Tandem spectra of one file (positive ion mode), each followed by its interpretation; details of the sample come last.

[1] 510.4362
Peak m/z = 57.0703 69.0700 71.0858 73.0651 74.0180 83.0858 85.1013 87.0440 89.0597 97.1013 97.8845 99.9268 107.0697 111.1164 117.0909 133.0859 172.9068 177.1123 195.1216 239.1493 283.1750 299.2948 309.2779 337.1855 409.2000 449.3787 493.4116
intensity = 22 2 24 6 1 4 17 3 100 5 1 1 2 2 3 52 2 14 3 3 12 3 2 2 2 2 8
Tentatively CCCCCCCCCCCCCCCOCCOCCOCCOCCOCCOCCO or a related isomer (C27H56O7, [M+NH4]+). Likely class: Organooxygen compounds. RT 403 s.
Peak assignments: 283.1750 C12H27O7+ | 97.1013 C7H13+ | 85.1013 C6H13+ | 83.0858 C6H11+ | 73.0651 C4H9O+ | 71.0858 C5H11+ | 57.0703 C4H9+
Ranked candidates for C27H56O7 [M+NH4]+: 64% CCCCCCCCCCCCCCCOCCOCCOCCOCCOCCOCCO | 36% something else

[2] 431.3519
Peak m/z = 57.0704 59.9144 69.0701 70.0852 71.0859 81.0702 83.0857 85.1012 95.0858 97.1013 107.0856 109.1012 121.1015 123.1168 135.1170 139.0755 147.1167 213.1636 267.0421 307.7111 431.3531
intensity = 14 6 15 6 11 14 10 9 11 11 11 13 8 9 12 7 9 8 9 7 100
C28H47O3+; most likely C28H46O3 as [M+H]+. No structure assigned. Likely class: Steroids and steroid derivatives. RT 428 s.
Peak assignments: 431.3531 C28H47O3+ (precursor) | 213.1636 C16H21+ | 147.1167 C11H15+ | 139.0755 C8H11O2+ | 135.1170 C10H15+ | 123.1168 C9H15+ | 121.1015 C9H13+ | 109.1012 C8H13+ | 107.0856 C8H11+ | 97.1013 C7H13+ | 95.0858 C7H11+ | 85.1012 C6H13+ | 83.0857 C6H11+ | 81.0702 C6H9+ | 71.0859 C5H11+ | 69.0701 C5H9+ | 57.0704 C4H9+
Ranked candidates for C28H46O3 [M+H]+: 16% CC(=O)OC1CCC2(C)C(C1)C(=O)CC1C2CCC2(C)C(C(C)CCC(C)C)CCC12 | 7% CC(=O)OC1CCC2(C)C(=O)C1CC1C2CCC2(C)C(C(C)CCCC(C)C)CCC12 | 6% CC(C)CCCC(C)C1CCC2C3CC=C4CC(O)CC(OC=O)C4(C)C3CCC12C | 71% something else

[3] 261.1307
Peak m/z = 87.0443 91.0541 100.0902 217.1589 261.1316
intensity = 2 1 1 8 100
Best ion formula, uncertain: C10H22NaO6+. This ion alone may not settle the call. RT 410 s.

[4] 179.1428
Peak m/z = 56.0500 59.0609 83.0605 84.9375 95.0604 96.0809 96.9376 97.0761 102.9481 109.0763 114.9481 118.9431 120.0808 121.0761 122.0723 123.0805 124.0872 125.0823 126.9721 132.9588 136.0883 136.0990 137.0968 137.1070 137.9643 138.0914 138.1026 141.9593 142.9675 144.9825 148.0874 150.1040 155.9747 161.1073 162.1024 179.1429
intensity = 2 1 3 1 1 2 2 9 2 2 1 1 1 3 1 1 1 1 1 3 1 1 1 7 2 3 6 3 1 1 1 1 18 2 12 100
Fragments with one fitting formula: 138.1026 C7H12N3+, 137.1070 C8H13N2+, 124.0872 C6H10N3+, 123.0805 C8H11O+, 121.0761 C7H9N2+, 120.0808 C8H10N+, 109.0763 C6H9N2+. RT 613 s.

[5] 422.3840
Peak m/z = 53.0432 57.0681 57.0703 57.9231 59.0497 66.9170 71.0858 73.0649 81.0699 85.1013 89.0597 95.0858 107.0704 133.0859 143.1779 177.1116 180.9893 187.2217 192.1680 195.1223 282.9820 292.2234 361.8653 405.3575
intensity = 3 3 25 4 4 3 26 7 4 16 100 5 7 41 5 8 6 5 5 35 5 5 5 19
Tentatively 2-[2-[2-(2-pentadecoxyethoxy)ethoxy]ethoxy]ethanol, CCCCCCCCCCCCCCCOCCOCCOCCOCCO or a related isomer (C23H48O5, [M+NH4]+). Likely class: Organooxygen compounds. RT 406 s.
Peak assignments: 405.3575 C23H49O5+ loss of NH3 | 195.1223 C8H19O5+ | 107.0704 C4H11O3+ | 95.0858 C7H11+ | 85.1013 C6H13+ | 81.0699 C6H9+ | 73.0649 C4H9O+ | 71.0858 C5H11+ | 59.0497 C3H7O+ | 57.0703 C4H9+
Ranked candidates for C23H48O5 [M+NH4]+: 68% 2-[2-[2-(2-pentadecoxyethoxy)ethoxy]ethoxy]ethanol, CCCCCCCCCCCCCCCOCCOCCOCCOCCO | 32% something else

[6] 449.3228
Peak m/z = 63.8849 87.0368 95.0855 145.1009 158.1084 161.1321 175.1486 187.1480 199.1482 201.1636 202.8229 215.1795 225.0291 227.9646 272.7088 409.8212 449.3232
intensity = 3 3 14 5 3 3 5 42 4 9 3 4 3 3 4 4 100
Fragments with one fitting formula: 161.1321 C12H17+, 145.1009 C11H13+, 95.0855 C7H11+. Formula candidates: C22H45N2O7+, score 0.10. RT 412 s.

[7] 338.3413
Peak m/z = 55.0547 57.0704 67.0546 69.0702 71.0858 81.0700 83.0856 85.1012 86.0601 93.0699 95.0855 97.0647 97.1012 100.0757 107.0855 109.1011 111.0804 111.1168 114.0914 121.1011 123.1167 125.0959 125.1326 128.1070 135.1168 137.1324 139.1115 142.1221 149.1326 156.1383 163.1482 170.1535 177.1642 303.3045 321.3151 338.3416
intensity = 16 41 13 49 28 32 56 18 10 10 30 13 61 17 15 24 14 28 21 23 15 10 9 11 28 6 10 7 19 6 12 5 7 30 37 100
C22H44NO+; most likely C22H43NO as [M+H]+. No structure assigned. Likely class: Fatty Acyls. RT 440 s.
Peak assignments: 338.3416 C22H44NO+ (precursor) | 321.3151 C22H41O+ loss of NH3 | 303.3045 C22H39+ loss of H2O + NH3 | 177.1642 C13H21+ | 170.1535 C10H20NO+ | 163.1482 C12H19+ | 156.1383 C9H18NO+ | 149.1326 C11H17+ | 142.1221 C8H16NO+ | 139.1115 C9H15O+ | 137.1324 C10H17+ | 135.1168 C10H15+ | 128.1070 C7H14NO+ | 125.1326 C9H17+ | 125.0959 C8H13O+ | 123.1167 C9H15+ | 121.1011 C9H13+ | 114.0914 C6H12NO+ | 111.1168 C8H15+ | 111.0804 C7H11O+ | 109.1011 C8H13+ | 107.0855 C8H11+ | 100.0757 C5H10NO+ | 97.1012 C7H13+ | 97.0647 C6H9O+ | 95.0855 C7H11+ | 93.0699 C7H9+ | 86.0601 C4H8NO+ | 85.1012 C6H13+ | 83.0856 C6H11+ | 81.0700 C6H9+ | 71.0858 C5H11+ | 69.0702 C5H9+ | 67.0546 C5H7+ | 57.0704 C4H9+ | 55.0547 C4H7+

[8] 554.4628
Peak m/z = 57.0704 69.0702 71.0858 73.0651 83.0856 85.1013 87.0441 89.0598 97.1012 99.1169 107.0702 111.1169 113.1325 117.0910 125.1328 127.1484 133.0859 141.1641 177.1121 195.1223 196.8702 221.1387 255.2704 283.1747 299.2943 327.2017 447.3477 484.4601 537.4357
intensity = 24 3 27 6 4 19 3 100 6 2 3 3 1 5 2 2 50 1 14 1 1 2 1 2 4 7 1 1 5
Tentatively CCCCCCCCCCCCCCCOCCOCCOCCOCCOCCOCCOCCO or a related isomer (C29H60O8, [M+NH4]+). Likely class: Organooxygen compounds. RT 401 s.
Peak assignments: 537.4357 C29H61O8+ loss of NH3 | 327.2017 C14H31O8+ | 299.2943 C19H39O2+ | 117.0910 C6H13O2+ | 97.1012 C7H13+ | 85.1013 C6H13+ | 83.0856 C6H11+ | 73.0651 C4H9O+ | 71.0858 C5H11+ | 57.0704 C4H9+
Ranked candidates for C29H60O8 [M+NH4]+: 65% CCCCCCCCCCCCCCCOCCOCCOCCOCCOCCOCCOCCO | 35% something else

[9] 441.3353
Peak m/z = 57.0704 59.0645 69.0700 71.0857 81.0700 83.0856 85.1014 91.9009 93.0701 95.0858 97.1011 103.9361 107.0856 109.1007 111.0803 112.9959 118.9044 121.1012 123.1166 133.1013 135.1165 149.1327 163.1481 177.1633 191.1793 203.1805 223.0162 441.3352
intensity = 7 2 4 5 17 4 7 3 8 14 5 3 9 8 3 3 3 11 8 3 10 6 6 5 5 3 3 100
Best ion formula, uncertain: C29H45O3+. A better scan would help confirm this. RT 433 s.
Peak assignments: 441.3352 C29H45O3+ (precursor) | 191.1793 C14H23+ | 177.1633 C13H21+ | 163.1481 C12H19+ | 149.1327 C11H17+ | 135.1165 C10H15+ | 133.1013 C10H13+ | 123.1166 C9H15+ | 121.1012 C9H13+ | 111.0803 C7H11O+ | 109.1007 C8H13+ | 107.0856 C8H11+ | 97.1011 C7H13+ | 95.0858 C7H11+ | 93.0701 C7H9+ | 85.1014 C6H13+ | 83.0856 C6H11+ | 81.0700 C6H9+ | 71.0857 C5H11+ | 69.0700 C5H9+ | 57.0704 C4H9+

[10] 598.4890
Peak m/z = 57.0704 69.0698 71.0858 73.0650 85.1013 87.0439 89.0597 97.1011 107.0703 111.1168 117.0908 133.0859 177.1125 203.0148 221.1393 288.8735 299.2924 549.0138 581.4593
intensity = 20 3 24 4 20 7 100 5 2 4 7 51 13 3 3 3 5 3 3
Tentatively CCCCCCCCCCCCCCCOCCOCCOCCOCCOCCOCCOCCOCCO or a related isomer (C31H64O9, [M+NH4]+). Likely class: Organooxygen compounds. RT 401 s.
Peak assignments: 117.0908 C6H13O2+ | 111.1168 C8H15+ | 97.1011 C7H13+ | 87.0439 C4H7O2+ | 85.1013 C6H13+ | 73.0650 C4H9O+ | 71.0858 C5H11+ | 57.0704 C4H9+
Ranked candidates for C31H64O9 [M+NH4]+: 64% CCCCCCCCCCCCCCCOCCOCCOCCOCCOCCOCCOCCOCCO | 36% something else

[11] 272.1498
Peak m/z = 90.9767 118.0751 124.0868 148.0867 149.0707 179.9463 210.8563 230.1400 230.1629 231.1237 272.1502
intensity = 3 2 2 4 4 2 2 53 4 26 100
Reads as inorganic or metal-containing ion. A better scan would help confirm this. RT 614 s.

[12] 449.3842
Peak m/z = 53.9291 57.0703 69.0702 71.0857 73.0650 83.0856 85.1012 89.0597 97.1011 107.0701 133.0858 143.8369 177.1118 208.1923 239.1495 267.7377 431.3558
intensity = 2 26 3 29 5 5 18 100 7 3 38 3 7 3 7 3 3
Tentatively CCCCCCCCCCCCCCCOCCOCCOCCOCCOCCO or a related isomer (C25H52O6, [M+H]+). Likely class: Organooxygen compounds. RT 404 s.
Peak assignments: 239.1495 C10H23O6+ | 97.1011 C7H13+ | 85.1012 C6H13+ | 83.0856 C6H11+ | 73.0650 C4H9O+ | 71.0857 C5H11+ | 57.0703 C4H9+
Ranked candidates for C25H52O6 [M+H]+: 63% CCCCCCCCCCCCCCCOCCOCCOCCOCCOCCO | 37% something else

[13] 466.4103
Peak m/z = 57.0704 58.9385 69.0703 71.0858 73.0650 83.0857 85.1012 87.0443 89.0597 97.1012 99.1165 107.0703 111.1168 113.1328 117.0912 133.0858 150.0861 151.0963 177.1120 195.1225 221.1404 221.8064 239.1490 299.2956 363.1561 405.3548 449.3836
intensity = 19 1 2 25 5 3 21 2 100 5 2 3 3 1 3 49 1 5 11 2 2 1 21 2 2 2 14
Tentatively CCCCCCCCCCCCCCCOCCOCCOCCOCCOCCO or a related isomer (C25H52O6, [M+NH4]+). Likely class: Organooxygen compounds. RT 404 s.
Peak assignments: 449.3836 C25H53O6+ loss of NH3 | 239.1490 C10H23O6+ | 151.0963 C6H15O4+ | 97.1012 C7H13+ | 85.1012 C6H13+ | 73.0650 C4H9O+ | 71.0858 C5H11+ | 57.0704 C4H9+
Ranked candidates for C25H52O6 [M+NH4]+: 55% CCCCCCCCCCCCCCCOCCOCCOCCOCCOCCO | 45% something else

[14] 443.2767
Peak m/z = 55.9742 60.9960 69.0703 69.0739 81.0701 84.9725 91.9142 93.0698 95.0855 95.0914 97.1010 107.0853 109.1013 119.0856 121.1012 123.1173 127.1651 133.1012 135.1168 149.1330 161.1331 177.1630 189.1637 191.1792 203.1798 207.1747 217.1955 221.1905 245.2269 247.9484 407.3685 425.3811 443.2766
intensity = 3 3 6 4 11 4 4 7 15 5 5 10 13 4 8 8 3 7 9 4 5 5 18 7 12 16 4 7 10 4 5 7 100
Best ion formula, uncertain: C25H40NaO5+. RT 429 s.
Peak assignments: 443.2766 C25H40NaO5+ (precursor) | 245.2269 C18H29+ | 221.1905 C15H25O+ | 217.1955 C16H25+ | 207.1747 C14H23O+ | 203.1798 C15H23+ | 191.1792 C14H23+ | 189.1637 C14H21+ | 177.1630 C13H21+ | 161.1331 C12H17+ | 149.1330 C11H17+ | 135.1168 C10H15+ | 133.1012 C10H13+ | 123.1173 C9H15+ | 121.1012 C9H13+ | 119.0856 C9H11+ | 109.1013 C8H13+ | 107.0853 C8H11+ | 97.1010 C7H13+ | 95.0855 C7H11+ | 93.0698 C7H9+ | 81.0701 C6H9+ | 69.0703 C5H9+

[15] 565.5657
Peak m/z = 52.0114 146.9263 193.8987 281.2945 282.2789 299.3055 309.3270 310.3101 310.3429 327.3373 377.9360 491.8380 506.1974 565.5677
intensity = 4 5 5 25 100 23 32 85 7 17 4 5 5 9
[M+H]+ of C36H72N2O2; probably N-[2-(hexadecanoylamino)ethyl]octadecanamide, CCCCCCCCCCCCCCCCCC(=O)NCCNC(=O)CCCCCCCCCCCCCCC or a near isomer. RT 461 s.
Peak assignments: 565.5677 C36H73N2O2+ (precursor) | 327.3373 C20H43N2O+ | 310.3101 C20H40NO+ | 309.3270 C20H41N2+ | 299.3055 C18H39N2O+ | 282.2789 C18H36NO+ | 281.2945 C18H37N2+
Ranked candidates for C36H72N2O2 [M+H]+: 73% N-[2-(hexadecanoylamino)ethyl]octadecanamide, CCCCCCCCCCCCCCCCCC(=O)NCCNC(=O)CCCCCCCCCCCCCCC | 27% something else

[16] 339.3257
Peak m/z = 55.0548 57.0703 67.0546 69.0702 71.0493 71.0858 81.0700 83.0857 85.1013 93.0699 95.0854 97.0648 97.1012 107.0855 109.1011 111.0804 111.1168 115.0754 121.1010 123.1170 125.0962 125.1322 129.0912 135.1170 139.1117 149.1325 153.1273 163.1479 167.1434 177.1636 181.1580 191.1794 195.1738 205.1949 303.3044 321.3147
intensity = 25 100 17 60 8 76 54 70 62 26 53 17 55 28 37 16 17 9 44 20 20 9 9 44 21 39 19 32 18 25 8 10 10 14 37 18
Tentatively 8-hydroxydocosanoic acid, CCCCCCCCCCCCCCC(O)CCCCCCC(=O)O or a related isomer (C22H44O3, [M+H-H2O]+). RT 403 s.
Peak assignments: 321.3147 C22H41O+ loss of H2O | 303.3044 C22H39+ loss of 2 H2O | 195.1738 C13H23O+ | 181.1580 C12H21O+ | 177.1636 C13H21+ | 167.1434 C11H19O+ | 163.1479 C12H19+ | 153.1273 C10H17O+ | 149.1325 C11H17+ | 139.1117 C9H15O+ | 135.1170 C10H15+ | 129.0912 C7H13O2+ | 125.1322 C9H17+ | 125.0962 C8H13O+ | 123.1170 C9H15+ | 121.1010 C9H13+ | 115.0754 C6H11O2+ | 111.1168 C8H15+ | 111.0804 C7H11O+ | 109.1011 C8H13+ | 107.0855 C8H11+ | 97.1012 C7H13+ | 97.0648 C6H9O+ | 95.0854 C7H11+ | 93.0699 C7H9+ | 85.1013 C6H13+ | 83.0857 C6H11+ | 81.0700 C6H9+ | 71.0858 C5H11+ | 71.0493 C4H7O+ | 69.0702 C5H9+ | 67.0546 C5H7+ | 57.0703 C4H9+ | 55.0548 C4H7+

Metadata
Organism or sample type: Homo sapiens
Acquired on: Q Exactive
Method: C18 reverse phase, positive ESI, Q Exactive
Extract: ethanol-water (1:1)
Clinical group: Staphylococcus aureus device infection
Treatment: bacteriophage therapy with antibiotics
Material: nasal cavity swab
Data set: Bacteriophage
